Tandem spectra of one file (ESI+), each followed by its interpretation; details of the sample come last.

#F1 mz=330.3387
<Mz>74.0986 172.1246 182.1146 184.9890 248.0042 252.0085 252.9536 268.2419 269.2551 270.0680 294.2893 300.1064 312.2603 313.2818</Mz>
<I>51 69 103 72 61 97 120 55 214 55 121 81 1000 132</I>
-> Ion formula probably C20H44NO2+. Much of the strong signal is not assigned to this ion. Retention time: 3.4 min.

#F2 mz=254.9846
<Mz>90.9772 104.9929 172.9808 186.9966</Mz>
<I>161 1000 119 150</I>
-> Reads as salt cluster ion (C5H7O6Na4+). Estimated probability 0.97. Retention time: 2.7 min.

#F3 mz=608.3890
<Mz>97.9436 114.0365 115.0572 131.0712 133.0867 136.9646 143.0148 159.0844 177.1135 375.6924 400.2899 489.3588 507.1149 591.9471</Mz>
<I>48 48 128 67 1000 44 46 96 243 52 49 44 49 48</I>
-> [M+NH4]+ of C26H54O14, probably HO-PEG13-OH, OCCOCCOCCOCCOCCOCCOCCOCCOCCOCCOCCOCCOCCO. This scan alone may not settle the call. Estimated probability 0.73. Retention time: 2.4 min.
Peak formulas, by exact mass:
- 131.0712 = C6H11O3+
- 133.0867 = C6H13O3+
- 177.1135 = C8H17O4+
Chance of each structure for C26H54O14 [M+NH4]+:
- 0.73 HO-PEG13-OH, OCCOCCOCCOCCOCCOCCOCCOCCOCCOCCOCCOCCOCCO
- 0.27 none of these

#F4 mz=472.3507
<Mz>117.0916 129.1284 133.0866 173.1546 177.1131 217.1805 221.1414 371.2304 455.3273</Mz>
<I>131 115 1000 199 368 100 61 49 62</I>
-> [M+NH4]+ of C22H46O9; best candidate, uncertain: CCCCCCOCCOCCOCCOCCOCCOCCOCCOCCO. Estimated probability 0.65. Retention time: 3.5 min.
Peak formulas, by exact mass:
- 117.0916 = C6H13O2+
- 129.1284 = C8H17O+
- 133.0866 = C6H13O3+
- 173.1546 = C10H21O2+
- 177.1131 = C8H17O4+
- 217.1805 = C12H25O3+
- 371.2304 = C16H35O9+ (C6H15N lost)
Chance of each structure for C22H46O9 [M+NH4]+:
- 0.65 CCCCCCOCCOCCOCCOCCOCCOCCOCCOCCO
- 0.08 CCC(C)CCOCCOCCOCCOCCOCCOCCOCCOCCO
- 0.27 none of these

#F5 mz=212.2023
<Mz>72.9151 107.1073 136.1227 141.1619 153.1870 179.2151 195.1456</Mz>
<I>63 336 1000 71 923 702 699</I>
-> Ion formula probably C13H26NO+. This scan alone may not settle the call. Much of the strong signal is not assigned to this ion. Retention time: 2.9 min.

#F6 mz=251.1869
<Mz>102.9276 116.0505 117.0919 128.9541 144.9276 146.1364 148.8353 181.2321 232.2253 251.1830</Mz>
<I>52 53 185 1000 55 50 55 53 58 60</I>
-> Small ions: 117.0919 C6H13O2+. Retention time: 2.9 min.

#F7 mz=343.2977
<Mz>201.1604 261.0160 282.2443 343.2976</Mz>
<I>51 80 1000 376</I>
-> Ion formula probably C19H39N2O3+. This scan alone may not settle the call. Estimated probability 0.88. Retention time: 3.4 min.
Peak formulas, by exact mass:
- 201.1604 = C10H21N2O2+ (C9H18O lost)
- 282.2443 = C17H32NO2+ (C2H7NO lost)
- 343.2976 = C19H39N2O3+ (precursor)

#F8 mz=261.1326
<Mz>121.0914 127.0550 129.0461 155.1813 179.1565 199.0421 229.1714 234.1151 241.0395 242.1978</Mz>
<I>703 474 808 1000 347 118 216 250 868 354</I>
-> Ion formula probably C10H22NaO6+. This scan alone may not settle the call. Much of the strong signal is not assigned to this ion. Retention time: 2.6 min.

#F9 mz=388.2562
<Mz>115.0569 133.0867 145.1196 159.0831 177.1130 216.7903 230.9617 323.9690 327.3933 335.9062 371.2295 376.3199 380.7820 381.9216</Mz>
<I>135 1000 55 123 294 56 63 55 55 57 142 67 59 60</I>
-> [M+NH4]+ of C16H34O9, probably Octaethylene glycol, OCCOCCOCCOCCOCCOCCOCCOCCO. This scan alone may not settle the call. Estimated probability 0.72. Retention time: 2.5 min.
Peak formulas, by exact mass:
- 133.0867 = C6H13O3+
- 177.1130 = C8H17O4+
- 371.2295 = C16H35O9+ (NH3 lost)
Chance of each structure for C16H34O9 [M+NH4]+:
- 0.72 Octaethylene glycol, OCCOCCOCCOCCOCCOCCOCCOCCO
- 0.28 none of these

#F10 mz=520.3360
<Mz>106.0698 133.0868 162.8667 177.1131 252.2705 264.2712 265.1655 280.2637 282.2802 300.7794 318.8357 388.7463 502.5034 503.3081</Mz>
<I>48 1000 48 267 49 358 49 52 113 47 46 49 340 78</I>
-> [M+NH4]+ of C22H46O12, probably undecaethylene glycol, OCCOCCOCCOCCOCCOCCOCCOCCOCCOCCOCCO. Estimated probability 0.74. Retention time: 2.3 min.
Peak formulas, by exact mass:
- 133.0868 = C6H13O3+
- 177.1131 = C8H17O4+
- 252.2705 = C17H34N+
- 265.1655 = C12H25O6+
- 282.2802 = C18H36NO+
- 503.3081 = C22H47O12+ (NH3 lost)
Chance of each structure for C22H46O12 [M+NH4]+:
- 0.74 undecaethylene glycol, OCCOCCOCCOCCOCCOCCOCCOCCOCCOCCOCCO
- 0.26 none of these

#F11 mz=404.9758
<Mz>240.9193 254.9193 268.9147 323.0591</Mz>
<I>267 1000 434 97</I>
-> Reads as inorganic or metal-containing ion. Estimated probability 0.65. Retention time: 2.8 min.

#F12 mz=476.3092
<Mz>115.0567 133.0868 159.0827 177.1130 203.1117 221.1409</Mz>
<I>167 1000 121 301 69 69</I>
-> [M+NH4]+ of C20H42O11, probably decaethylene glycol, OCCOCCOCCOCCOCCOCCOCCOCCOCCOCCO. This scan alone may not settle the call. Estimated probability 0.72. Retention time: 2.5 min.
Peak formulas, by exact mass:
- 133.0868 = C6H13O3+
- 177.1130 = C8H17O4+
Chance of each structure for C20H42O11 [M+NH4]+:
- 0.72 decaethylene glycol, OCCOCCOCCOCCOCCOCCOCCOCCOCCOCCO
- 0.28 none of these

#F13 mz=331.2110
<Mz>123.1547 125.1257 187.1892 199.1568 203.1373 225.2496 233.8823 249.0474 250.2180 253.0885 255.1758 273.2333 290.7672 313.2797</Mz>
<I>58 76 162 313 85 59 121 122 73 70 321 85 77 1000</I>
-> Ion formula probably C15H32NaO6+. Another ion of the same compound would help confirm this. Much of the strong signal is not assigned to this ion. Retention time: 3.0 min.

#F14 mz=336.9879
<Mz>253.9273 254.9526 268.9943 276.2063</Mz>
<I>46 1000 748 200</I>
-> Reads as inorganic or metal-containing ion. This scan alone may not settle the call. Estimated probability 0.78. Retention time: 2.7 min.

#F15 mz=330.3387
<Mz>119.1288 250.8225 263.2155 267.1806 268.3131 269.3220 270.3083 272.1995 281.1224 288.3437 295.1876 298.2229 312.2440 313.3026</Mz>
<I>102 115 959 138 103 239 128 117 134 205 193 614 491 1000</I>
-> Ion formula probably C20H44NO2+. Much of the strong signal is not assigned to this ion. Retention time: 2.4 min.

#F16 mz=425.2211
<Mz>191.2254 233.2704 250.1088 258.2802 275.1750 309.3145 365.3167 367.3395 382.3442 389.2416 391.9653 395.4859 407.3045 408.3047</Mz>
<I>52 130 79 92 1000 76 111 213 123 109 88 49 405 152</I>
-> Ion formula probably C23H29N4O4+. This scan alone may not settle the call. Much of the strong signal is not assigned to this ion. Retention time: 3.2 min.

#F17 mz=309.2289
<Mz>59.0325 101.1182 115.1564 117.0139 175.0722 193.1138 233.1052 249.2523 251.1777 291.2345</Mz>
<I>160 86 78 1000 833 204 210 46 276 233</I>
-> Ion formula probably C15H33O6+. This scan alone may not settle the call. Much of the strong signal is not assigned to this ion. Retention time: 3.0 min.

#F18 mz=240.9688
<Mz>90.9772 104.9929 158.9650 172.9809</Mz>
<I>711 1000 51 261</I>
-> Reads as salt cluster ion (C4H5O6Na4+). Estimated probability 0.97. Retention time: 2.7 min.

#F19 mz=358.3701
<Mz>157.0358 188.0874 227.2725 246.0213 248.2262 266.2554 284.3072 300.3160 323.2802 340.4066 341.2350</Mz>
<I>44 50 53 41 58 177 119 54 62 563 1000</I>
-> Ion formula probably C22H48NO2+. Much of the strong signal is not assigned to this ion. Retention time: 2.2 min.

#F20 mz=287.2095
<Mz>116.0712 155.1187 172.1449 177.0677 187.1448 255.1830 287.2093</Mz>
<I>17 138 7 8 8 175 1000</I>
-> Neutral losses: CH4O to 255.1830. Ranked ion formulas (unconfirmed): C13H27N4O3+ 0.65. The first would be C13H26N4O3 as [M+H]+. Assuming C13H27N4O3+: assigned ions: 255.1830 C12H23N4O2+, 187.1448 C9H19N2O2+, 172.1449 C8H18N3O+, 155.1187 C8H15N2O+, 116.0712 C5H10NO2+. Retention time: 2.6 min.

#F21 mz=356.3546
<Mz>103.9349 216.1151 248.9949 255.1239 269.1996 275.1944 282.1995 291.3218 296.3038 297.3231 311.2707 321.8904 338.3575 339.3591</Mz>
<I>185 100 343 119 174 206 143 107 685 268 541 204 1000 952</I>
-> Ion formula probably C22H46NO2+. Much of the strong signal is not assigned to this ion. Retention time: 3.1 min.

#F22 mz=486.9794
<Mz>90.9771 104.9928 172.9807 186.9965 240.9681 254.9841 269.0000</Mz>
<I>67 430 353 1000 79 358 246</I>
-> Reads as salt cluster ion (C10H12O10F3Na6+). Estimated probability 0.77. Retention time: 2.7 min.

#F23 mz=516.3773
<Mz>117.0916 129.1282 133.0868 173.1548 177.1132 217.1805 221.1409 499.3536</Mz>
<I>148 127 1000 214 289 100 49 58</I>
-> [M+NH4]+ of C24H50O10; best candidate, uncertain: CCCCCCOCCOCCOCCOCCOCCOCCOCCOCCOCCO. Likely class: Organooxygen compounds. Estimated probability 0.62. Retention time: 3.5 min.
Peak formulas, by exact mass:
- 117.0916 = C6H13O2+
- 129.1282 = C8H17O+
- 133.0868 = C6H13O3+
- 173.1548 = C10H21O2+
- 177.1132 = C8H17O4+
- 217.1805 = C12H25O3+
Chance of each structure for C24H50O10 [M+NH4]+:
- 0.62 CCCCCCOCCOCCOCCOCCOCCOCCOCCOCCOCCO
- 0.03 CCC(C)CCOCCOCCOCCOCCOCCOCCOCCOCCOCCO (in silico)
- 0.35 none of these

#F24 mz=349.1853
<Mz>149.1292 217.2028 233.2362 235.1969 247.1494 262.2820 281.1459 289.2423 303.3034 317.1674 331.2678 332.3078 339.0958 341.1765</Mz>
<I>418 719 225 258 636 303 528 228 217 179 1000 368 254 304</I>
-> Ion formula C14H30NaO8+; adduct and structure open. Another ion of the same compound would help confirm this. Much of the strong signal is not assigned to this ion. Retention time: 2.6 min.

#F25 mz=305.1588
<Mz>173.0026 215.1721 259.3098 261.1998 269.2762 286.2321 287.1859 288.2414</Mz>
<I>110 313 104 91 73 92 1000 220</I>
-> Ion formula probably C12H26NaO7+. Another ion of the same compound would help confirm this. Much of the strong signal is not assigned to this ion. Retention time: 2.5 min.

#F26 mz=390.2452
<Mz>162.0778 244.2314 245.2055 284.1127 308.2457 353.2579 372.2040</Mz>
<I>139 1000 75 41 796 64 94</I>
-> Ion formula probably C26H32NO2+. This scan alone may not settle the call. Much of the strong signal is not assigned to this ion. Retention time: 3.4 min.

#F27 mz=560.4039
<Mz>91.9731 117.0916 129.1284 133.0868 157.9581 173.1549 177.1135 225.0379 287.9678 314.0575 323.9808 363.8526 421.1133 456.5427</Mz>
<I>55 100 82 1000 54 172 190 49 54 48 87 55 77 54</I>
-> Small ions: 173.1549 C10H21O2+, 133.0868 C6H13O3+, 129.1284 C8H17O+, 117.0916 C6H13O2+. Retention time: 3.4 min.

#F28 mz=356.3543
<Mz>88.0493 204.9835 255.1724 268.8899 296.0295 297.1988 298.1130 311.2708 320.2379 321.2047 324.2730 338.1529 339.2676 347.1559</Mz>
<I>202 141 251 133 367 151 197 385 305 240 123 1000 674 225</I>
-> Ion formula probably C22H46NO2+. Much of the strong signal is not assigned to this ion. Retention time: 2.4 min.

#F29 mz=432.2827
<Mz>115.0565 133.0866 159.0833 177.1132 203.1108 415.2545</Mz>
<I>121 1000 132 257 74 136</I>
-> [M+NH4]+ of C18H38O10, probably Nonaethylene glycol, OCCOCCOCCOCCOCCOCCOCCOCCOCCO. Likely class: Organooxygen compounds. Estimated probability 0.89. Retention time: 2.4 min.
Peak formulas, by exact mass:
- 133.0866 = C6H13O3+
- 177.1132 = C8H17O4+
Chance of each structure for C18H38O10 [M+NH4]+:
- 0.89 Nonaethylene glycol, OCCOCCOCCOCCOCCOCCOCCOCCOCCO
- 0.11 none of these

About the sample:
Source: Homo sapiens
MS platform: LTQ Orbitrap Velos
Study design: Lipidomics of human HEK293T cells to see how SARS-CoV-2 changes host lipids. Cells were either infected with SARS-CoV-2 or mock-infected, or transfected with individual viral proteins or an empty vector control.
Run details: treatment: viral protein NSP2 plasmid; strain: HEK293T; time: 48 h; material: cells
Project: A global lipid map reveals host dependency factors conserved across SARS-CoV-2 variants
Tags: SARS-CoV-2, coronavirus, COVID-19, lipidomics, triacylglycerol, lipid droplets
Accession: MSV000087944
